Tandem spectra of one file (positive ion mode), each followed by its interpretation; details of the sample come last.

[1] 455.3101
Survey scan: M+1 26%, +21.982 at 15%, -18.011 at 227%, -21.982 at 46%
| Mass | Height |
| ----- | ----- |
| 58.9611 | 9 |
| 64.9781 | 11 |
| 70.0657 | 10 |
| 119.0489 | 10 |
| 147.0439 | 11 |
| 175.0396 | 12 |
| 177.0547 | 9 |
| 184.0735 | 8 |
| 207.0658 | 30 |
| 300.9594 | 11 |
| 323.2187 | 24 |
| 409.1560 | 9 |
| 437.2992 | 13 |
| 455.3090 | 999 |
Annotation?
Low-mass fragments fit 70.0657 C4H8N+. No formula scored well. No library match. Eluted at 347 s. Collision energy 40.

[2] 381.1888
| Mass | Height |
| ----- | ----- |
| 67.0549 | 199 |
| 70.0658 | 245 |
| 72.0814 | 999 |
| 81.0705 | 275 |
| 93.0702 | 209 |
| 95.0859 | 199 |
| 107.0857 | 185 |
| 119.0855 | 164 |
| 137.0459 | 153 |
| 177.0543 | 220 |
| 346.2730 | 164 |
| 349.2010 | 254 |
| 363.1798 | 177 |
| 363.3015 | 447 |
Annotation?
Low-mass fragments fit 119.0855 C9H11+, 107.0857 C8H11+, 95.0859 C7H11+, 93.0702 C7H9+, 81.0705 C6H9+, 72.0814 C4H10N+, 70.0658 C4H8N+, 67.0549 C5H7+. No formula scored well. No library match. The spectrum may be mixed. Eluted at 347 s. Collision energy 40.

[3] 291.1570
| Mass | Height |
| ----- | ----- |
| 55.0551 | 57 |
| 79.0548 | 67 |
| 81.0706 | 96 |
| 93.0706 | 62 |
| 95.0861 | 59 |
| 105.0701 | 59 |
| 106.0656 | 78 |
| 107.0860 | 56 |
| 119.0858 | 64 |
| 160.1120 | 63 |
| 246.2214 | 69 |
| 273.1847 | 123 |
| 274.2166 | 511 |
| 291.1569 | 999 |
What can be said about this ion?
Best ion formula, uncertain: C15H24NaO4+. The spectrum may be mixed. Eluted at 348 s. Collision energy 40.

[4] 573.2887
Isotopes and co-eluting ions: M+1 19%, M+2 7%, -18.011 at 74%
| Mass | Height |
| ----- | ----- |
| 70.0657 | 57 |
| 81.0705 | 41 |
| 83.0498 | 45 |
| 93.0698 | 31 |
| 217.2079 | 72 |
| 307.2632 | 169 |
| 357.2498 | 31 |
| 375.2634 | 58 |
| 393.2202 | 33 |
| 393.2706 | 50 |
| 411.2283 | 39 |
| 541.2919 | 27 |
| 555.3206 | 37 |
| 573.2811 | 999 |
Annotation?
Low-mass fragments fit 93.0698 C7H9+, 83.0498 C5H7O+, 81.0705 C6H9+, 70.0657 C4H8N+. No formula scored well. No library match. Eluted at 348 s. Collision energy 40.

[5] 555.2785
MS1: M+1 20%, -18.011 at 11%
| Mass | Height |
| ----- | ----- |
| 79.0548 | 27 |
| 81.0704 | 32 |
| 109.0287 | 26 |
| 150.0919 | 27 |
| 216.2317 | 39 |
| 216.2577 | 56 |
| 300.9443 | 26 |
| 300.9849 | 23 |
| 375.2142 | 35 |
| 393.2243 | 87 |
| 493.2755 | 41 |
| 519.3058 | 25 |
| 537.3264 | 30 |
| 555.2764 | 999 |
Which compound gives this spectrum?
Low-mass fragments fit 150.0919 C9H12NO+, 109.0287 C6H5O2+, 81.0704 C6H9+, 79.0548 C6H7+. No formula scored well. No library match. Eluted at 348 s. Collision energy 40.

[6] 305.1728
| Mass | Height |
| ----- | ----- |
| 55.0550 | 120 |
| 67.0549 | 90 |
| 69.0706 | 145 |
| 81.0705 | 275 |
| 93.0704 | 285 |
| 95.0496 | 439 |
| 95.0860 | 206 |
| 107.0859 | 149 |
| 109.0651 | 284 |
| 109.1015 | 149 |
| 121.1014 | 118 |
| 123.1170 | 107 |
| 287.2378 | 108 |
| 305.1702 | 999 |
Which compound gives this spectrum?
Low-mass fragments fit 123.1170 C9H15+, 121.1014 C9H13+, 109.1015 C8H13+, 109.0651 C7H9O+, 107.0859 C8H11+, 95.0860 C7H11+, 95.0496 C6H7O+, 93.0704 C7H9+, 81.0705 C6H9+, 69.0706 C5H9+, 67.0549 C5H7+, 55.0550 C4H7+. No formula scored well. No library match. The spectrum may be mixed. Eluted at 348 s. Collision energy 40.

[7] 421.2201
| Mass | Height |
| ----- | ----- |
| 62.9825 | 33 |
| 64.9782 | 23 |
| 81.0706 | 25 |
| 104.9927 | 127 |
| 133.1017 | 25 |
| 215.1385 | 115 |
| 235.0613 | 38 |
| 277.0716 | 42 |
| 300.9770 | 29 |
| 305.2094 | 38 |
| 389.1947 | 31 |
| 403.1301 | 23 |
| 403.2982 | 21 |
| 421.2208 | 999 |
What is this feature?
Low-mass fragments fit 133.1017 C10H13+, 81.0706 C6H9+. No formula scored well. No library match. The spectrum may be mixed. Eluted at 348 s. Collision energy 40.

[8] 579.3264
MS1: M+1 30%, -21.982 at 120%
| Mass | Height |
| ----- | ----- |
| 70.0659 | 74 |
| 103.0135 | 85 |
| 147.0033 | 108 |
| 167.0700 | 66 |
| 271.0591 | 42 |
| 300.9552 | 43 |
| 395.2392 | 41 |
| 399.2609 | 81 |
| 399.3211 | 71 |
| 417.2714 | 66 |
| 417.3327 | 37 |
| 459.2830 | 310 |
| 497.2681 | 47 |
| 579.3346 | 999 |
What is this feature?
Low-mass fragments fit 70.0659 C4H8N+. No formula scored well. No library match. Eluted at 348 s. Collision energy 40.

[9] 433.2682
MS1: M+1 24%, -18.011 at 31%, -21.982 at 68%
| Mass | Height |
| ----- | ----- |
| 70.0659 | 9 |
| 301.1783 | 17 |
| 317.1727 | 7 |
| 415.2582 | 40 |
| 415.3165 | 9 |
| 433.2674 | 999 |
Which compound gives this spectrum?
Best ion formula, uncertain: C22H38N2NaO5+. This ion alone may not settle the call. Confidence 0.82. Eluted at 348 s. Collision energy 40.
Annotated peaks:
  433.2674 precursor
  415.2582 C22H36N2NaO4+ (loss of H2O)
  317.1727 C17H26NaO4+
  301.1783 C17H26NaO3+
  70.0659 C4H8N+

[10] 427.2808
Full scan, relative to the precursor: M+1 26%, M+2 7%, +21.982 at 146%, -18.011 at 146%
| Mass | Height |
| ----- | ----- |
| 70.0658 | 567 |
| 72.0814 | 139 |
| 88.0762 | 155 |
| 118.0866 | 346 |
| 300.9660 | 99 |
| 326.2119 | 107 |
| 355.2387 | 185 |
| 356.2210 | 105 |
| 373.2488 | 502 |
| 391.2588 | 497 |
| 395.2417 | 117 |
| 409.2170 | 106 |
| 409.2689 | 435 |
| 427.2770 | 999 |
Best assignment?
Formula candidates: C22H39N2O6+, score 0.59. The first would be C22H38N2O6 as [M+H]+. Under C22H39N2O6+: fragment formulas: 391.2588 C22H35N2O4+, 373.2488 C22H33N2O3+, 355.2387 C22H31N2O2+, 326.2119 C21H28NO2+, 118.0866 C5H12NO2+, 88.0762 C4H10NO+, 72.0814 C4H10N+, 70.0658 C4H8N+. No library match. Eluted at 349 s. Collision energy 40.

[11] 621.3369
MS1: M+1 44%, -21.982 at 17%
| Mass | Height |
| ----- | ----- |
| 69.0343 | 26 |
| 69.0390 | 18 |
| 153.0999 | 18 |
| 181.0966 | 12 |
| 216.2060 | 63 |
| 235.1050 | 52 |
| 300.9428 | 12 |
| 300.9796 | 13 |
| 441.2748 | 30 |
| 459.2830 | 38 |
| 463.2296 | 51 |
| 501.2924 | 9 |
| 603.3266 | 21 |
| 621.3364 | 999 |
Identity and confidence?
Precursor loses H2O to 603.3266, C6H12O6 to 441.2748. Low-mass fragments fit 69.0343 C4H5O+. No formula scored well. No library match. Eluted at 349 s. Collision energy 40.

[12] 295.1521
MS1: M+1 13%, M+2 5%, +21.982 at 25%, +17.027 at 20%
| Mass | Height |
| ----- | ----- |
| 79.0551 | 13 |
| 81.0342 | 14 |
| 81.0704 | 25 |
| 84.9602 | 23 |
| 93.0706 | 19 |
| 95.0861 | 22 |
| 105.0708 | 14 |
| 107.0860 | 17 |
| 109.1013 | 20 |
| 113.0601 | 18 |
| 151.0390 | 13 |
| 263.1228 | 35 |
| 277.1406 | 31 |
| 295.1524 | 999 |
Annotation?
Best ion formula, uncertain: C14H24NaO5+. This ion alone may not settle the call. Confidence 0.85. Eluted at 349 s. Collision energy 40.
Annotated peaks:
  295.1524 precursor
  151.0390 C8H7O3+
  113.0601 C6H9O2+
  109.1013 C8H13+
  107.0860 C8H11+
  105.0708 C8H9+
  95.0861 C7H11+
  93.0706 C7H9+
  81.0704 C6H9+
  81.0342 C5H5O+
  79.0551 C6H7+

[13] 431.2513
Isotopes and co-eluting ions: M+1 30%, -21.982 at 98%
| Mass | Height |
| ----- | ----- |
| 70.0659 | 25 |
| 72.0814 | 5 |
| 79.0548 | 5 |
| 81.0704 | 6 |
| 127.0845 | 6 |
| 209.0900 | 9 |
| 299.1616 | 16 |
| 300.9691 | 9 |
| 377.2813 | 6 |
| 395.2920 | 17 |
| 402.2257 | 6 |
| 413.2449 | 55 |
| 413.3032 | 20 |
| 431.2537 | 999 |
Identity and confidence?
Best ion formula, uncertain: C22H36N2NaO5+. This ion alone may not settle the call. Eluted at 349 s. Collision energy 40.

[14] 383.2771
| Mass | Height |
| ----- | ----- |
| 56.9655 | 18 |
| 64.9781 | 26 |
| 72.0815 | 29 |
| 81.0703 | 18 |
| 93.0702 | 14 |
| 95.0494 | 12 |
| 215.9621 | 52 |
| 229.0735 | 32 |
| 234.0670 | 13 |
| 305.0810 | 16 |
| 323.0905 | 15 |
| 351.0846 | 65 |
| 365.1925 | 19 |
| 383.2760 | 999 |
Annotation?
Low-mass fragments fit 95.0494 C6H7O+, 93.0702 C7H9+, 81.0703 C6H9+, 72.0815 C4H10N+. No formula scored well. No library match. The spectrum may be mixed. Eluted at 349 s. Collision energy 40.

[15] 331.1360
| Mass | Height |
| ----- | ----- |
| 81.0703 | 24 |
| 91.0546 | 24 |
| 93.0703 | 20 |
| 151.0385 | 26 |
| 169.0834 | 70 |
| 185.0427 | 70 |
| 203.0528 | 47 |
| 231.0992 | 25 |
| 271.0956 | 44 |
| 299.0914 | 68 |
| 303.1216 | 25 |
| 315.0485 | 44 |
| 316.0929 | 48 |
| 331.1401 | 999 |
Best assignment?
Precursor loses C6H10O5 to 169.0834. Low-mass fragments fit 93.0703 C7H9+, 91.0546 C7H7+, 81.0703 C6H9+. No formula scored well. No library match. The spectrum may be mixed. Eluted at 349 s. Collision energy 40.

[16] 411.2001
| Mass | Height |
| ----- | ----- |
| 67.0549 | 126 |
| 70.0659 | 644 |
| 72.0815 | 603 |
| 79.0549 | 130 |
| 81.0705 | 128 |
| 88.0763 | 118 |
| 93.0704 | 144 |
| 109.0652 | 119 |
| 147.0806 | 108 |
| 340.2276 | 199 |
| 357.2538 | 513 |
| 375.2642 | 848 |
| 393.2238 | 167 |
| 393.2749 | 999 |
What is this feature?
Low-mass fragments fit 109.0652 C7H9O+, 93.0704 C7H9+, 88.0763 C4H10NO+, 81.0705 C6H9+, 79.0549 C6H7+, 72.0815 C4H10N+, 70.0659 C4H8N+, 67.0549 C5H7+. No formula scored well. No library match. The spectrum may be mixed. Eluted at 349 s. Collision energy 40.

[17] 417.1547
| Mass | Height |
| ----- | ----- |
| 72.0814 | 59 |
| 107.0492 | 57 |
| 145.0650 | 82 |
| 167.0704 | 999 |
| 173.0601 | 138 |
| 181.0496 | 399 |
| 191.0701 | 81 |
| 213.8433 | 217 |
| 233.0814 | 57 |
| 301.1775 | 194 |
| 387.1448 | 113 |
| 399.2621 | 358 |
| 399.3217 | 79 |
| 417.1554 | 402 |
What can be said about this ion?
Likely formula C22H24O8 ([M+H]+, ion C22H25O8+). Confidence 0.78. The spectrum may be mixed. Eluted at 350 s. Collision energy 40.
Annotated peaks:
  417.1554 precursor
  387.1448 C21H23O7+ (loss of CH2O)
  233.0814 C13H13O4+
  191.0701 C11H11O3+
  181.0496 C9H9O4+
  173.0601 C11H9O2+
  167.0704 C9H11O3+
  145.0650 C10H9O+
  107.0492 C7H7O+
Structure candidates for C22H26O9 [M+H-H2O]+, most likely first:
  Ciwujiatone, COc1cc(C(=O)C2COC(c3cc(OC)c(O)c(OC)c3)C2CO)cc(OC)c1O 0.10
  other 0.90

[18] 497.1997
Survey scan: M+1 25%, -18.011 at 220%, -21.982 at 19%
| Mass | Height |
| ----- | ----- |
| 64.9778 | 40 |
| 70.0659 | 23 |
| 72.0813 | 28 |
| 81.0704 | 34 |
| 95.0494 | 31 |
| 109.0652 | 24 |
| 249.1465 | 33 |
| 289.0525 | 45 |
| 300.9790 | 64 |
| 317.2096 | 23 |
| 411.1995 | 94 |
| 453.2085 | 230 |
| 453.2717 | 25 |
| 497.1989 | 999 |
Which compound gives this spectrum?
Precursor loses C3H2O3 to 411.1995. Low-mass fragments fit 109.0652 C7H9O+, 95.0494 C6H7O+, 81.0704 C6H9+, 72.0813 C4H10N+, 70.0659 C4H8N+. No formula scored well. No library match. Eluted at 350 s. Collision energy 40.

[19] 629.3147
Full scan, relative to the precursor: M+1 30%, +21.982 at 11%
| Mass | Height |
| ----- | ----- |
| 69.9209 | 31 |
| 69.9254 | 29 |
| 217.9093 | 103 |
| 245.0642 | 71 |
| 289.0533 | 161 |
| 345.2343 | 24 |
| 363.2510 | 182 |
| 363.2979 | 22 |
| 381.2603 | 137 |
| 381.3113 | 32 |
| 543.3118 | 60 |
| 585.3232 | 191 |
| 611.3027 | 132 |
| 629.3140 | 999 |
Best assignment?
No formula scored well. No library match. Eluted at 350 s. Collision energy 40.

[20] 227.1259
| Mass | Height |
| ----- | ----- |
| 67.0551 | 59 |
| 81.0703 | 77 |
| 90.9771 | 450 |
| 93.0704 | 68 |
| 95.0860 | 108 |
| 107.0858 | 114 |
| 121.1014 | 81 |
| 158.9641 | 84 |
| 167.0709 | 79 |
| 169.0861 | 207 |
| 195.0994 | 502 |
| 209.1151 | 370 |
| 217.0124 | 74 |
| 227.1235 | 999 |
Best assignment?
Precursor loses H2O to 209.1151, CH4O to 195.0994. No formula scored well. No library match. The spectrum may be mixed. Eluted at 350 s. Collision energy 40.

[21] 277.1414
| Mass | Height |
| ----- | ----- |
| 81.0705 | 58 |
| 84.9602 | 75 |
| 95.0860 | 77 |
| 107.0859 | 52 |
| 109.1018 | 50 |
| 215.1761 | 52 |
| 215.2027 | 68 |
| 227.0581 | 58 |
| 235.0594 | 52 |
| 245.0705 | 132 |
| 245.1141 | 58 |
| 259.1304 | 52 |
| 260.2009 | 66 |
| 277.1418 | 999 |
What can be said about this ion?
Ion formula C14H22NaO4+; adduct and structure open. This scan alone may not settle the call. The spectrum may be mixed. Eluted at 350 s. Collision energy 40.

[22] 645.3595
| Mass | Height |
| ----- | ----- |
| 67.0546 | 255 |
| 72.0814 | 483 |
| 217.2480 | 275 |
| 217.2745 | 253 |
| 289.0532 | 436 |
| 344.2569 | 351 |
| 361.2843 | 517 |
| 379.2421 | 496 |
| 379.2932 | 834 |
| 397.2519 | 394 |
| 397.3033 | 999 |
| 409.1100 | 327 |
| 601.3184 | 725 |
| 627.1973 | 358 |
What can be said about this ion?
Low-mass fragments fit 72.0814 C4H10N+, 67.0546 C5H7+. No formula scored well. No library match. The spectrum may be mixed. Eluted at 350 s. Collision energy 40.

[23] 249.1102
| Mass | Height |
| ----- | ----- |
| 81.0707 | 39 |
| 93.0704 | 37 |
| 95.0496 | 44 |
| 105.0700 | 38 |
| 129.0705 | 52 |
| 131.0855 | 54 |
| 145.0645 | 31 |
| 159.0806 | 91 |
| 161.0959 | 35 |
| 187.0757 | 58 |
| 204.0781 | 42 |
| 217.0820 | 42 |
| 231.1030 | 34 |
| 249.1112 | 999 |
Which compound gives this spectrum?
Best ion formula, uncertain: C12H18NaO4+. This ion alone may not settle the call. Confidence 0.69. The spectrum may be mixed. Eluted at 350 s. Collision energy 40.
Annotated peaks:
  249.1112 precursor
  161.0959 C11H13O+ (loss of CH5NaO3)
  159.0806 C11H11O+ (loss of CH7NaO3)
  145.0645 C10H9O+
  131.0855 C10H11+
  129.0705 C10H9+
  105.0700 C8H9+
  95.0496 C6H7O+
  93.0704 C7H9+
  81.0707 C6H9+

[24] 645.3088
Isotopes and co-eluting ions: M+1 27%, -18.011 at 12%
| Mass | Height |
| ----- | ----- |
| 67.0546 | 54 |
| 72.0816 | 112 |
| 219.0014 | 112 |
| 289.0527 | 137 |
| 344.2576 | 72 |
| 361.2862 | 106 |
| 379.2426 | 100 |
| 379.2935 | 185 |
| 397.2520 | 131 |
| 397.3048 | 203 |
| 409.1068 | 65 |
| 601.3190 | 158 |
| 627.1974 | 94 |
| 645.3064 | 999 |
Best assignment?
Precursor loses CO2 to 601.3190. Low-mass fragments fit 72.0816 C4H10N+, 67.0546 C5H7+. No formula scored well. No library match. Eluted at 351 s. Collision energy 40.

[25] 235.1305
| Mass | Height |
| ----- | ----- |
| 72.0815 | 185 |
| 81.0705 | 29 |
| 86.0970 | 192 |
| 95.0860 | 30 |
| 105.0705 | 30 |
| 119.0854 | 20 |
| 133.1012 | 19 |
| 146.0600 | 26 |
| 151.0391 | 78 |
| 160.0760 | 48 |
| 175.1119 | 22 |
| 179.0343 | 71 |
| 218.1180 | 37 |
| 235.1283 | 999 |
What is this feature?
Low-mass fragments fit 95.0860 C7H11+, 86.0970 C5H12N+, 81.0705 C6H9+, 72.0815 C4H10N+. No formula scored well. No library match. The spectrum may be mixed. Eluted at 351 s. Collision energy 40.

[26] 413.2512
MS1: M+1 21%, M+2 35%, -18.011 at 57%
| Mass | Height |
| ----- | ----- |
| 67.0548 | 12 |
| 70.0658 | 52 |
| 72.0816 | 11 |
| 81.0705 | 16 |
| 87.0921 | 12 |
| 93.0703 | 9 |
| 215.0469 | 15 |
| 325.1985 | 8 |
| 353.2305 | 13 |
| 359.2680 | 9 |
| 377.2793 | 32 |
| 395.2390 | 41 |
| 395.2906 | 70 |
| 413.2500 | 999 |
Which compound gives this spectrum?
Precursor loses C2H4O2 to 353.2305. Low-mass fragments fit 93.0703 C7H9+, 87.0921 C4H11N2+, 81.0705 C6H9+, 72.0816 C4H10N+, 70.0658 C4H8N+, 67.0548 C5H7+. No formula scored well. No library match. Eluted at 351 s. Collision energy 40.

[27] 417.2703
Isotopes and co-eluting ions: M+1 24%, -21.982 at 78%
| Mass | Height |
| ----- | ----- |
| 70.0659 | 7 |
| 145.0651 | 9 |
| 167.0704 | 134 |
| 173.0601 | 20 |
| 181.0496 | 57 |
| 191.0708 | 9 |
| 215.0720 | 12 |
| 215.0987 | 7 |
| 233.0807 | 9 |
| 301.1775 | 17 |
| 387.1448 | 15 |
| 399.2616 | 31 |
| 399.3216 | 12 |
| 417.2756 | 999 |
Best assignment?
Precursor loses H2O to 399.2616. Low-mass fragments fit 70.0659 C4H8N+. No formula scored well. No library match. Eluted at 351 s. Collision energy 40.

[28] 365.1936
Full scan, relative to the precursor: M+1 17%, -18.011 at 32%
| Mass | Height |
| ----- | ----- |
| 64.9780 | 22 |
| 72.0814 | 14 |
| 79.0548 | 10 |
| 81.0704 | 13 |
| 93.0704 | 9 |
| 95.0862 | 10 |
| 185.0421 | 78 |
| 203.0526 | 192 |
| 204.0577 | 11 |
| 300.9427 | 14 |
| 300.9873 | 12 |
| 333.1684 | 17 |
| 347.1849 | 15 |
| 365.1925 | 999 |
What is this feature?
Likely formula C18H30O6 ([M+Na]+, ion C18H30NaO6+). Confidence 0.75. Eluted at 351 s. Collision energy 40.
Annotated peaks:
  365.1925 precursor
  347.1849 C18H28NaO5+ (loss of H2O)
  333.1684 C17H26NaO5+ (loss of CH4O)
  203.0526 C6H12NaO6+
  185.0421 C6H10NaO5+
  95.0862 C7H11+
  93.0704 C7H9+
  81.0704 C6H9+
  79.0548 C6H7+

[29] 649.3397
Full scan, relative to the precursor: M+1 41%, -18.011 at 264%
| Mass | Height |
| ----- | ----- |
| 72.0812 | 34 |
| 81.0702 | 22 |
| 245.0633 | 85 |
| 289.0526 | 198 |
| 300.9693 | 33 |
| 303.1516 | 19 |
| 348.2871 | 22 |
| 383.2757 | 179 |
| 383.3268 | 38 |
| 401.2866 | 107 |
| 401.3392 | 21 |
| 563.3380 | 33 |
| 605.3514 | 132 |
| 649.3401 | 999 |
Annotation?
Precursor loses CO2 to 605.3514. Low-mass fragments fit 81.0702 C6H9+, 72.0812 C4H10N+. No formula scored well. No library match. Eluted at 352 s. Collision energy 40.

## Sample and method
Source: Triticum aestivum
MS platform: Thermo Q Exactive HF-X Orbitrap
Sample: method: positive polarity, C18; material: grain; strain: Zhoumai 22; extract: 80% methanol; sample source: wheat grains; cultivar: ZM22
Dataset: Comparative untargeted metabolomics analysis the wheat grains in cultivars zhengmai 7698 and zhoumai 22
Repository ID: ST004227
